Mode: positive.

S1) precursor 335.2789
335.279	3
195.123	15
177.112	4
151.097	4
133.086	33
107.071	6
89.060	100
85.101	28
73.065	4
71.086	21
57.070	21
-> Tentatively 2-[2-[2-(2-decoxyethoxy)ethoxy]ethoxy]ethanol, CCCCCCCCCCOCCOCCOCCOCCO or a related isomer (C18H38O5, [M+H]+). Likely class: Organooxygen compounds. Confidence 0.70. Eluted at 378 s.
Assigned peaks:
- 57.070 C4H9+
- 71.086 C5H11+
- 73.065 C4H9O+
- 85.101 C6H13+
- 107.071 C4H11O3+
- 195.123 C8H19O5+
- 335.279 C18H39O5+ precursor
Structure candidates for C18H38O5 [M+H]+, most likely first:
- 2-[2-[2-(2-decoxyethoxy)ethoxy]ethoxy]ethanol, CCCCCCCCCCOCCOCCOCCOCCO (0.70)
- something else (0.30)

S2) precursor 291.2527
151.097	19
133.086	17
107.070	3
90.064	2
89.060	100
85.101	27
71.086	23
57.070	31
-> Tentatively 2-[2-(2-decoxyethoxy)ethoxy]ethanol, CCCCCCCCCCOCCOCCOCCO or a related isomer (C16H34O4, [M+H]+). Likely class: Organooxygen compounds. Confidence 0.54. Eluted at 378 s.
Assigned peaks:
- 57.070 C4H9+
- 71.086 C5H11+
- 85.101 C6H13+
- 151.097 C6H15O4+
Structure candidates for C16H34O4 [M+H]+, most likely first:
- 2-[2-(2-decoxyethoxy)ethoxy]ethanol, CCCCCCCCCCOCCOCCOCCO (0.54)
- 2-[2-(2-decan-2-yloxyethoxy)ethoxy]ethanol, CCCCCCCCC(C)OCCOCCOCCO (0.04)
- something else (0.42)

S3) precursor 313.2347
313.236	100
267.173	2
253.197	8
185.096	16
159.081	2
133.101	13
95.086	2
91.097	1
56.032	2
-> Ion formula C16H34NaO4+; adduct and structure open. Another ion of the same compound would help confirm this. Eluted at 378 s.

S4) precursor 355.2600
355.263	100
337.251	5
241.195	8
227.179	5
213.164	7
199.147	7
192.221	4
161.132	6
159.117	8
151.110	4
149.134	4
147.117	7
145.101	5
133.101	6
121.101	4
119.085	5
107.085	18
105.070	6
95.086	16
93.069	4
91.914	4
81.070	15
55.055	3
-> Ranked ion formulas (unconfirmed): C19H35N2O4+ (75% of fragment height). Fragments with one fitting formula: 161.132 C12H17+, 159.117 C12H15+, 147.117 C11H15+, 145.101 C11H13+, 133.101 C10H13+, 121.101 C9H13+, 119.085 C9H11+, 107.085 C8H11+, 105.070 C8H9+, 95.086 C7H11+, 93.069 C7H9+, 81.070 C6H9+, 55.055 C4H7+. Eluted at 379 s.

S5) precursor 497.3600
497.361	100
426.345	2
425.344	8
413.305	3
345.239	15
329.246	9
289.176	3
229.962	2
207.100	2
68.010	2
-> C30H50NaO4+; most likely C30H50O4 as [M+Na]+. No structure assigned. Eluted at 380 s.

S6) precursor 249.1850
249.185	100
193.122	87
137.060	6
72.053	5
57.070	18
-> [M+H]+ of C16H24O2, probably 3',5'-Bis(tert-butyl)-4'-hydroxyacetophenone, CC(=O)c1cc(C(C)(C)C)c(O)c(C(C)(C)C)c1. Confidence 0.76. Eluted at 380 s.
Assigned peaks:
- 57.070 C4H9+ (*C(C)(C)C)
- 137.060 C8H9O2+
- 193.122 C12H17O2+ (*c1cc(C(C)=O)cc(C(C)(C)C)c1O)
- 249.185 C16H25O2+ precursor
Structure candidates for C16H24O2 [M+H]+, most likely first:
- 3',5'-Bis(tert-butyl)-4'-hydroxyacetophenone, CC(=O)c1cc(C(C)(C)C)c(O)c(C(C)(C)C)c1 (0.76)
- 1-(3,5-ditert-butyl-2-hydroxyphenyl)ethanone, CC(=O)c1cc(C(C)(C)C)cc(C(C)(C)C)c1O (0.03)
- 7-tert-butyl-2,2,8-trimethyl-3,4-dihydrochromen-6-ol, Cc1c2c(cc(O)c1C(C)(C)C)CCC(C)(C)O2 (0.03)
- something else (0.18)

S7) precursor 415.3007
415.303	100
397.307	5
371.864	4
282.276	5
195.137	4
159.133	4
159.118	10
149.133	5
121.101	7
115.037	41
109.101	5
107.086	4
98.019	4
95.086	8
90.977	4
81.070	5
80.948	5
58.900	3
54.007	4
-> Fragments with one fitting formula: 159.118 C12H15+, 121.101 C9H13+, 109.101 C8H13+, 107.086 C8H11+, 95.086 C7H11+, 81.070 C6H9+. Eluted at 381 s.

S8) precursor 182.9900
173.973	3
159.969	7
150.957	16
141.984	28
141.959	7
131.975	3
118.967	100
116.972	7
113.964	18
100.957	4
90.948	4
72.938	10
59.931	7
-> Reads as inorganic or metal-containing ion. Confidence 0.80. Eluted at 382 s.

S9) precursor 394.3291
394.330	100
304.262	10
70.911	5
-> Tentatively N,N-bis(2-hydroxyethyl)octadec-9-en-1-amine oxide, CCCCCCCCC=CCCCCCCCC[N+]([O-])(CCO)CCO or a related isomer (C22H45NO3, [M+Na]+). Another ion of the same compound would help confirm this. Confidence 0.55. Eluted at 388 s.
Assigned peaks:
- 304.262 C18H35NNaO+
- 394.330 C22H45NNaO3+ precursor

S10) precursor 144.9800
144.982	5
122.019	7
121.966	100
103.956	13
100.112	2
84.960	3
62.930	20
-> Reads as inorganic or metal-containing ion. Confidence 0.80. Eluted at 389 s.

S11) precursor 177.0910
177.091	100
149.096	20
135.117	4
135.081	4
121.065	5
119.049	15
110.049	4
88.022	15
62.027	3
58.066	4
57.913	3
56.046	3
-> Ion formula C11H13O2+; adduct and structure open. A better scan would help confirm this. Confidence 0.98. Eluted at 390 s.
Assigned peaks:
- 119.049 C8H7O+
- 121.065 C8H9O+
- 135.081 C9H11O+
- 149.096 C10H13O+
- 177.091 C11H13O2+ precursor
Structure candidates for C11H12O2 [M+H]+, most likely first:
- 3-(4-methoxyphenyl)-2-methylprop-2-enal, COc1ccc(C=C(C)C=O)cc1 (0.10)
- something else (0.90)

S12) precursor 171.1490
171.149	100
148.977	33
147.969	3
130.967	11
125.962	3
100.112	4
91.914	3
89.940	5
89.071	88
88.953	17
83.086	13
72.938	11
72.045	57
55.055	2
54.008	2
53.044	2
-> [M+H]+ of C9H18N2O; best candidate, uncertain: 3-Cyclohexyl-1,1-dimethylurea, CN(C)C(=O)NC1CCCCC1. Confidence 0.57. Eluted at 393 s.
Assigned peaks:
- 72.045 C3H6NO+
- 83.086 C6H11+
- 89.071 C3H9N2O+
- 100.112 C6H14N+
- 171.149 C9H19N2O+ precursor
Structure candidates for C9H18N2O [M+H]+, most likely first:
- 3-Cyclohexyl-1,1-dimethylurea, CN(C)C(=O)NC1CCCCC1 (0.57)
- something else (0.43)

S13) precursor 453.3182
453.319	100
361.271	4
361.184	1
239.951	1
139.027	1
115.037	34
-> C24H46NaO6+; most likely C24H46O6 as [M+Na]+. No structure assigned. Confidence 0.70. Eluted at 393 s.
Assigned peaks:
- 115.037 C3H8NaO3+
- 361.271 C21H38NaO3+
- 453.319 C24H46NaO6+ precursor
Structure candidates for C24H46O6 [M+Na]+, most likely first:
- Sorbitan stearate, CCCCCCCCCCCCCCCCCC(=O)OCC(O)C1OCC(O)C1O (0.47)
- something else (0.53)

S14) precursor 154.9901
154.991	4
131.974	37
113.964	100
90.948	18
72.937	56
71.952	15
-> Reads as inorganic or metal-containing ion. Confidence 0.80. Eluted at 394 s.

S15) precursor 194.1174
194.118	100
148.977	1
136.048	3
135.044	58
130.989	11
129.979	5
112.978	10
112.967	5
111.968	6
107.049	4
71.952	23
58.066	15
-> C11H16NO2+; most likely C11H16NO2 as [M]+. No structure assigned. Confidence 0.81. Eluted at 400 s.
Assigned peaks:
- 58.066 C3H8N+
- 107.049 C7H7O+
- 135.044 C8H7O2+
- 194.118 C11H16NO2+ precursor
Structure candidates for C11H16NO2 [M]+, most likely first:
- (4-carboxyphenyl)methyl-trimethylazanium, C[N+](C)(C)Cc1ccc(C(=O)O)cc1 (0.48)
- (3-carboxyphenyl)methyl-trimethylazanium, C[N+](C)(C)Cc1cccc(C(=O)O)c1 (0.03)
- something else (0.49)

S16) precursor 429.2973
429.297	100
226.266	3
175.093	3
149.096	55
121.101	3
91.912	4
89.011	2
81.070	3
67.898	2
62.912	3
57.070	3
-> Ranked ion formulas (unconfirmed): C25H42NaO4+ (55% of fragment height). Fragments with one fitting formula: 149.096 C10H13O+, 57.070 C4H9+. Eluted at 402 s.

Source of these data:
Sample origin: Rattus norvegicus
Mass spectrometer: Q Exactive
Preparation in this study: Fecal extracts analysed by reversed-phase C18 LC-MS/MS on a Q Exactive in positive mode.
Material: feces
Treatment: control diet
Setting: chronic disruption of rhythms
Title: ONR Primary - Rat - fecal
